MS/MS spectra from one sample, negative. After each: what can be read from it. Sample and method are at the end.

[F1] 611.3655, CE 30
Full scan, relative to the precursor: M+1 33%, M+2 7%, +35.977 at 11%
**Strong (over 30%)** 71.0138 [C3H3O2-], 89.0243 [C3H5O3-], 101.0242 [C4H5O3-], 113.0242 [C5H5O3-], 202.0788, 203.0860
**Medium (10 to 30%)** 85.0295 [C4H5O2-], 87.0087 [C3H3O3-], 119.0347 [C4H7O4-], 143.0348 [C6H7O4-], 161.0454 [C6H9O5-], 179.0562 [C6H11O6-], 211.0001, 449.3118 [C23H45O8-]
**Weak (up to 10%)** 73.0295 [C3H5O2-], 78.9591, 83.0140 [C4H3O2-], 87.0449 [C4H7O2-], 97.0291 [C5H5O2-], 99.0087 [C4H3O3-], 125.0246 [C6H5O3-], 131.0349 [C5H7O4-], 152.9957, 177.0404 [C6H9O6-], 224.0672, 225.0871, 325.1828, 450.3145
Best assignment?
Ion formula probably C29H55O13-. Likely class: Fatty Acyls. Retention time: 3.6 min.

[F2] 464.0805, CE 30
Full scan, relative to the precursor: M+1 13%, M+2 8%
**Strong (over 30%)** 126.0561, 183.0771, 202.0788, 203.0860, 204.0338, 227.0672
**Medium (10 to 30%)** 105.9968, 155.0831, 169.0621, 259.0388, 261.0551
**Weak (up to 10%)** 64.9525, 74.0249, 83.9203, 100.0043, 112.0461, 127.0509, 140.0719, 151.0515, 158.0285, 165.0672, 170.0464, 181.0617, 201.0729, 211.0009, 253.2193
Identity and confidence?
Ranked ion formulas (unconfirmed): C16H22N3O9S2-, score 0.48. Retention time: 3.6 min.

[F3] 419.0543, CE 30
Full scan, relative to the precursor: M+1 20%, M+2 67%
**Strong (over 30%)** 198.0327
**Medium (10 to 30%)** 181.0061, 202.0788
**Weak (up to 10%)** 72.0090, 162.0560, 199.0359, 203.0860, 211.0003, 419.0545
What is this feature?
Unassigned. Retention time: 3.7 min.

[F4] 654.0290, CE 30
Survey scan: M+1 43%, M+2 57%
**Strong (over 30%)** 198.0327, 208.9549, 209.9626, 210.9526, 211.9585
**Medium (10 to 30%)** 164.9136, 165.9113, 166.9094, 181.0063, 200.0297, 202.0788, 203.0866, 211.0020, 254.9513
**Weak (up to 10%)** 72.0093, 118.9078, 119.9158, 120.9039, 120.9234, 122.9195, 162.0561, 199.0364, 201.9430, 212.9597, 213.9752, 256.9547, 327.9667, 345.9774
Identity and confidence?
Likely inorganic or metal-containing ion. Retention time: 3.7 min.

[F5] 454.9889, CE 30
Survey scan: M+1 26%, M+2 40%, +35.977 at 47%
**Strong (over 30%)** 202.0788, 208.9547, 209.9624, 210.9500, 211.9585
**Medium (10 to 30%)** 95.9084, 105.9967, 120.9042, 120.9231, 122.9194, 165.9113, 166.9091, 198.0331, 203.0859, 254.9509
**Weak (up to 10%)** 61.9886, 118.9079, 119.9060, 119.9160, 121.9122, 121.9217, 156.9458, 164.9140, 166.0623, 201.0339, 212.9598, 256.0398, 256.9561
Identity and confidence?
Likely inorganic or metal-containing ion. Retention time: 3.7 min.

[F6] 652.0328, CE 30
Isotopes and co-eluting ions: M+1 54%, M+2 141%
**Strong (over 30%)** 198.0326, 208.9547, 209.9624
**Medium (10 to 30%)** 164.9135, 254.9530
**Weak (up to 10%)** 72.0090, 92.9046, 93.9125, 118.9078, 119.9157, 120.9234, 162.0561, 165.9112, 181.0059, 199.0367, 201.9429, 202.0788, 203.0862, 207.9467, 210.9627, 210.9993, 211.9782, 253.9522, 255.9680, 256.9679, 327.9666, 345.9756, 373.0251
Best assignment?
Likely inorganic or metal-containing ion. Retention time: 3.7 min.

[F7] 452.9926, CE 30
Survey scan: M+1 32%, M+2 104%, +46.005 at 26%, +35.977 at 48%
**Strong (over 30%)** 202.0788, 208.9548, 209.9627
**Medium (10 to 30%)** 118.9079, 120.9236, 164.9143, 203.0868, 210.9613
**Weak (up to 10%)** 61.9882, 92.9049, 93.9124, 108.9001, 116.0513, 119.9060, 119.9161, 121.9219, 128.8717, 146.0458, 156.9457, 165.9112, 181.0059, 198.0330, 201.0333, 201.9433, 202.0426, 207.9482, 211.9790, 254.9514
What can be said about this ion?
Likely inorganic or metal-containing ion. Retention time: 3.7 min.

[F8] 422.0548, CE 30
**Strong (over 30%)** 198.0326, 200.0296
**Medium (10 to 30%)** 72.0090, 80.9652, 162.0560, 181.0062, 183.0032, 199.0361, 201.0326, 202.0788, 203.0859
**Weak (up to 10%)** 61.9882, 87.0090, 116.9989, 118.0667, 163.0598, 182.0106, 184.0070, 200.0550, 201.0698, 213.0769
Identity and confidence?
Not annotated. Retention time: 3.7 min.

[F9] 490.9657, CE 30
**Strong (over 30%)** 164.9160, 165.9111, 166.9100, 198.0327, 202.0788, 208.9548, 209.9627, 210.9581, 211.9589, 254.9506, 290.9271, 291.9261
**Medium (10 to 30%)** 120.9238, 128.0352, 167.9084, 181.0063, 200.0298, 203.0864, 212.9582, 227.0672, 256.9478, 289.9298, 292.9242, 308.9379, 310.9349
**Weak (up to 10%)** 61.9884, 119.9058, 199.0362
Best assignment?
Likely inorganic or metal-containing ion. Retention time: 3.7 min.

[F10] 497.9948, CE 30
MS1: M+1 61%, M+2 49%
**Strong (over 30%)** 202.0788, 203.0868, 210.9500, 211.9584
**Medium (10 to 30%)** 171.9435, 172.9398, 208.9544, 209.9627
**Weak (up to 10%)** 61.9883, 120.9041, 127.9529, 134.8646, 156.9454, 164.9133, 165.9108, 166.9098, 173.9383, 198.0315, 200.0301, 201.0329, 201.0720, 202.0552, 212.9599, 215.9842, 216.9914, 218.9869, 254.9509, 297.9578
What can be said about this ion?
Likely inorganic or metal-containing ion. Retention time: 3.7 min.

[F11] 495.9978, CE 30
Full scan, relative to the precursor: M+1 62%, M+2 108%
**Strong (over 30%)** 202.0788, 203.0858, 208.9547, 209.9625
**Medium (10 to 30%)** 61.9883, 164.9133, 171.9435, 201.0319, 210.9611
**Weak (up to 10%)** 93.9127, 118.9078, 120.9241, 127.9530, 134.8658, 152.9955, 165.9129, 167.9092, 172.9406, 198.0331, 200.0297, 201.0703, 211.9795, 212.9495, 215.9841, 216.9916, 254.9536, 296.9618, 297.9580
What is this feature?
Likely inorganic or metal-containing ion. Retention time: 3.7 min.

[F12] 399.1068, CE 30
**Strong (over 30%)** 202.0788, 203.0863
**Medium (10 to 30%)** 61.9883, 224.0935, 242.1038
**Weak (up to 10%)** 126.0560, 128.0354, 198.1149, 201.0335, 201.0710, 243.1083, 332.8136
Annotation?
Ranked ion formulas (unconfirmed): C13H23N2O10S-, score 0.39. Retention time: 3.7 min.

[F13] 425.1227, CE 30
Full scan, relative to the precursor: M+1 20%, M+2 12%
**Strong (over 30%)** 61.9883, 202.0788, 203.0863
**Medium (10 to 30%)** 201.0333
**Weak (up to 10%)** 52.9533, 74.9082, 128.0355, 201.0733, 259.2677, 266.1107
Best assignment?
Ranked ion formulas (unconfirmed): C17H22N4O7P-, score 0.68; C15H25N2O10S-, score 0.14. Retention time: 3.7 min.

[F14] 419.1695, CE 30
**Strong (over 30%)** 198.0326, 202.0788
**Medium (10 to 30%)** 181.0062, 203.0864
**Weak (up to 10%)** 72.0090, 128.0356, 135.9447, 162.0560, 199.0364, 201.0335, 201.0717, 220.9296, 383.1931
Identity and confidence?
Ranked ion formulas (unconfirmed): C16H28N4O7P-, score 0.31. The spectrum may be mixed. Retention time: 3.7 min.

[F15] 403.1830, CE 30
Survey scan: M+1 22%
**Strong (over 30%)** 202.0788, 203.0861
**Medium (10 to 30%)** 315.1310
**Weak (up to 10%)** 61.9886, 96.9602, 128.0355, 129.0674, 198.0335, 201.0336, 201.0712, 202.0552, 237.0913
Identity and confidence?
Ranked ion formulas (unconfirmed): C16H27N4O8-, score 0.40. Retention time: 3.7 min.

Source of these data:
Instrument: Thermo Orbitrap Exploris 120
Preparation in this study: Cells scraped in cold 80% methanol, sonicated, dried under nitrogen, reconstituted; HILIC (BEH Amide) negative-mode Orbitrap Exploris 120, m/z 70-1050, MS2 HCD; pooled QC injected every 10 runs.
Run type: pooled QC
Sample: material: Tumor cells; chromatography: HILIC; ACQUITY UPLC BEH Amide (150 x 2.1 mm, 1.7 μm)
Project: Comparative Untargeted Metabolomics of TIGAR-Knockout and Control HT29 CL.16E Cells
